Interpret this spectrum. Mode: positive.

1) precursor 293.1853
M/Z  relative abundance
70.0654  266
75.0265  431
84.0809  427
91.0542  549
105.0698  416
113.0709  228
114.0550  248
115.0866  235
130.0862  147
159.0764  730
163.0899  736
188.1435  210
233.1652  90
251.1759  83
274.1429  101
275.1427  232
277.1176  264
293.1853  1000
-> Best ion formula, uncertain: C16H25N2O3+. Confidence 0.65. Eluted at 124 s.
Peak assignments: 70.0654 C4H8N+; 84.0809 C5H10N+; 91.0542 C7H7+; 105.0698 C8H9+; 113.0709 C5H9N2O+; 114.0550 C5H8NO2+; 115.0866 C5H11N2O+; 130.0862 C6H12NO2+; 159.0764 C6H11N2O3+; 188.1435 C13H18N+; 233.1652 C14H21N2O+; 251.1759 C14H23N2O2+; 293.1853 C16H25N2O3+ precursor

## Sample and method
Organism or sample type: Homo sapiens
Instrument: Q Exactive
Preparation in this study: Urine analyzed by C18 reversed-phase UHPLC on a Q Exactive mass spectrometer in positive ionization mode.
Clinical group: type 1 diabetes
Method: C18 RP-UHPLC positive mode, Q Exactive
Material: urine
Project: SEED Grants - - Urine
